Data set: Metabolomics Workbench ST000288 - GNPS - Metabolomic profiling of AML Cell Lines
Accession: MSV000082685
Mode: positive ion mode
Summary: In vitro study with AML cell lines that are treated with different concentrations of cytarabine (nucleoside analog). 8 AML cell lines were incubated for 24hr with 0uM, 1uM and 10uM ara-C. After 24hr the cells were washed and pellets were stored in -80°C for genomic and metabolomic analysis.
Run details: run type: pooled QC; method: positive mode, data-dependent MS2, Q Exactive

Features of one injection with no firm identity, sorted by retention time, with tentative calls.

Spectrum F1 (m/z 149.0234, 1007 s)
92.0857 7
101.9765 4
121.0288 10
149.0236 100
Ion formula C8H5O3+; adduct and structure open.

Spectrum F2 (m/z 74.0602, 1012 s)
56.0500 46 C3H6N+ (H2O lost)
57.0338 3 C3H5O+ (NH3 lost)
57.0452 4
58.0656 5
59.0733 2
74.0602 100 C3H8NO+ (precursor)
C3H8NO+; most likely C3H7NO as [M+H]+. No structure assigned. This scan alone may not settle the call. Estimated probability 0.85.
Chance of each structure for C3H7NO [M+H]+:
  Aminoacetone, CC(=O)CN 0.46
  other 0.54

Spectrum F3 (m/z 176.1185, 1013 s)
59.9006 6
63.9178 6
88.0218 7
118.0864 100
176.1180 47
Tentative composition C10H14N3+. Some main peaks are unassigned, so the spectrum may be mixed.

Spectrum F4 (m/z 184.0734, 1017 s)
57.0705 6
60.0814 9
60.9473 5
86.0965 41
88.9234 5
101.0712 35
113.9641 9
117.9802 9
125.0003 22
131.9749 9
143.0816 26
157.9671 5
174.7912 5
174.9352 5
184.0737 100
Ion formula C5H15NO4P+; adduct and structure open.

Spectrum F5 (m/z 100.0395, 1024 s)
57.0451 36
58.0292 15 C2H4NO+ (C2H2O lost)
58.0483 3
58.0530 20
59.0608 4
60.0448 25
72.0446 100 C3H6NO+ (CO lost)
72.0685 11
73.0480 9
100.0394 14 C4H6NO2+ (precursor)
C4H6NO2+; most likely C4H5NO2 as [M+H]+. No structure assigned. Estimated probability 0.72.

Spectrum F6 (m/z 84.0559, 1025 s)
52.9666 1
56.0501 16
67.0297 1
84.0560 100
C3H6N3+; most likely C3H5N3 as [M+H]+. No structure assigned.

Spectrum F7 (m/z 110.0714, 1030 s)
56.0136 14
56.0499 3 C3H6N+ (C2H2N2 lost)
67.0295 35 C3H3N2+ (C2H5N lost)
67.0548 5
68.0266 5
68.0328 40
68.0370 6
68.0455 5
69.0213 6
69.0451 29 C3H5N2+ (C2H3N lost)
81.0451 23 C4H5N2+ (CH3N lost)
83.0607 19 C4H7N2+ (HCN lost)
93.0451 28 C5H5N2+ (NH3 lost)
96.8679 2
110.0716 100 C5H8N3+ (precursor)
Ion formula C5H8N3+; adduct and structure open. Estimated probability 1.00.

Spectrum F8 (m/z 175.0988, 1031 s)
67.0420 2
68.0498 2
81.0450 1
82.0528 53
83.0605 4 C4H7N2+ (C5H4N2 lost)
86.0240 1
92.0370 1
93.0451 5 C5H5N2+ (C4H6N2 lost)
94.0529 19 C5H6N2+•
95.0607 20 C5H7N2+ (C4H4N2 lost)
96.0685 3
108.0685 12 C6H8N2+•
109.0399 1
120.0559 6 C6H6N3+ (C3H5N lost)
133.0641 2
134.0717 33 C7H8N3+ (C2H3N lost)
135.0795 100 C7H9N3+•
136.0872 1
148.0873 2
149.0952 2
153.0902 4
161.0826 10 C8H9N4+ (CH2 lost)
175.0983 23 C9H11N4+ (precursor)
Tentative composition C9H11N4+. Estimated probability 0.81.

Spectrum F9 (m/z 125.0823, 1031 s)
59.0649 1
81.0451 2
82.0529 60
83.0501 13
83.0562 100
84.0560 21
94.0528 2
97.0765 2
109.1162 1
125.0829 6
C5H9N4+; most likely C5H8N4 as [M+H]+. No structure assigned.

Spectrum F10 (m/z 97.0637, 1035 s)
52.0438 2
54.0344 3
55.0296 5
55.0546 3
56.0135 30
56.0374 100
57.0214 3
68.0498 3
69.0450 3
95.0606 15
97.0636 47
Unknown.

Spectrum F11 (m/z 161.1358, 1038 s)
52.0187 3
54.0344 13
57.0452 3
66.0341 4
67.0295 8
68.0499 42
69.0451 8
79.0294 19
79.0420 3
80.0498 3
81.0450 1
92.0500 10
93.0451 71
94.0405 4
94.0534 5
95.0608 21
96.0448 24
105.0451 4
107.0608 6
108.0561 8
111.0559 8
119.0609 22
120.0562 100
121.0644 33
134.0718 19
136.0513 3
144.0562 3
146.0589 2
No annotation.

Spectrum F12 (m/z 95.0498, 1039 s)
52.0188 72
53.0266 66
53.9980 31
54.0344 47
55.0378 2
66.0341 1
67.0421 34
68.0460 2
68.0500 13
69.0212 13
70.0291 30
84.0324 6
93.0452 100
Unassigned.

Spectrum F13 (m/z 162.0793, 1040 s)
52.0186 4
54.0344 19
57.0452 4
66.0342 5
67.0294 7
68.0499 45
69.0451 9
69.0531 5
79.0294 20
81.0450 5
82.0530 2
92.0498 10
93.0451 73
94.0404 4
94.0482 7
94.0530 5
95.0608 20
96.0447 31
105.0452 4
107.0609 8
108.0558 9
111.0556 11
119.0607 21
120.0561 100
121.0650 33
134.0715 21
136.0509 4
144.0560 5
No confident match or formula.

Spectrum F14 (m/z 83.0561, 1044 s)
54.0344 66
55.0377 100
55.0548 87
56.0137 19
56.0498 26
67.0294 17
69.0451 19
No annotation.

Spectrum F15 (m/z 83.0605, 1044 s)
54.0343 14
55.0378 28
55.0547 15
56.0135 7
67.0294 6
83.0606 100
C4H7N2+; most likely C4H6N2 as [M+H]+. No structure assigned.
